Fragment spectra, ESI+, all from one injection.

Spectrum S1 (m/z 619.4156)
493.3474 3 C27H50NaO6+
562.3434 1 C30H51NaO8+•
563.3519 5 C30H52NaO8+ loss of C4H8
564.3550 3
565.3571 1
619.4150 100 precursor
Interpretation: Ion formula probably C34H60NaO8+. RT 11.4 min.

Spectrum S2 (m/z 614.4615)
209.1164 15 C12H17O3+
237.1113 100 C13H17O4+
265.1787 4 C16H25O3+
281.1375 5 C15H21O5+
293.1736 25 C17H25O4+
337.1997 6 C19H29O5+
Interpretation: C34H64NO8+; most likely C34H60O8 as [M+NH4]+. No structure assigned. RT 11.4 min.

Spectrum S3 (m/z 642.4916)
85.0277 21 C4H5O2+
85.1007 3
89.0591 7
133.0852 3
175.1108 4 C12H15O+
195.1220 5 C8H19O5+
203.1054 4
221.1162 76 C13H17O3+
237.1107 9 C13H17O4+
265.1412 4
277.1787 5 C17H25O3+
293.1734 3
321.2045 100 C19H29O4+
606.4354 2
Interpretation: C36H68NO8+; most likely C36H64O8 as [M+NH4]+. No structure assigned. RT 11.5 min.

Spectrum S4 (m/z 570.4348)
89.0590 45
105.0693 22 C8H9+
107.0855 10 C8H11+
133.0854 44
137.0952 14 C9H13O+
177.1116 12
186.9921 12
193.0869 14 C14H11N+•
193.1603 11
195.1223 24 C8H19O5+
205.0043 15
205.1204 9 C13H17O2+
209.1162 14 C12H17O3+
219.1736 30 C15H23O+
221.1538 25
222.1844 47 C14H24NO+
237.1106 60 C13H17O4+
249.1470 33 C15H21O3+
293.1747 20
327.2493 81
328.2531 100
534.3954 22
Interpretation: Ion formula probably C32H60NO7+. RT 11.5 min.

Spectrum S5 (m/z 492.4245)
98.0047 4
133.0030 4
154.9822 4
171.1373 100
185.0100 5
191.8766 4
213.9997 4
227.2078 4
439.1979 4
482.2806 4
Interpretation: Fragments with one fitting formula: 171.1373 C10H19O2+. Ranked ion formulas (unconfirmed): C27H58NO6+, score 0.39. RT 11.7 min.

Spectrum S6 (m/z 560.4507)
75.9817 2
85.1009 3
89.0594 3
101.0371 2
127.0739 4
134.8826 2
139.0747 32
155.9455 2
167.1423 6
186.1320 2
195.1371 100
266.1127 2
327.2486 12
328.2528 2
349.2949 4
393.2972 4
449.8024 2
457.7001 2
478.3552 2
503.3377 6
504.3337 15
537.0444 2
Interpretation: Fragments with one fitting formula: 167.1423 C11H19O+, 139.0747 C8H11O2+. Ranked ion formulas (unconfirmed): C31H62NO7+, score 0.42. RT 11.8 min.

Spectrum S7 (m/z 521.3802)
465.3176 2 C25H46NaO6+ loss of C4H8
477.3905 1 C28H54NaO4+ loss of CO2
493.3857 1
521.3795 100 precursor
Interpretation: Ion formula probably C29H54NaO6+. RT 11.9 min.

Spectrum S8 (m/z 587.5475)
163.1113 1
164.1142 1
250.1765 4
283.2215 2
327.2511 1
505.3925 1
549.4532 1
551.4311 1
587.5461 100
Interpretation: The ion is C36H72N2NaO2+. Another ion of the same compound would help confirm this. RT 12.7 min.

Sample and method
Source given for the study: environmental samples
Instrument: Q Exactive
Study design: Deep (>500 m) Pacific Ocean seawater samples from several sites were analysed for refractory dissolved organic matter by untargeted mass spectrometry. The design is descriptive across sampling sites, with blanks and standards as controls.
Material: deep seawater dissolved organic matter
Setting: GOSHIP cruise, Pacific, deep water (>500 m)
Title: Refractory Dissolved Organic Matter Project - Lab
Keywords: dissolved organic matter
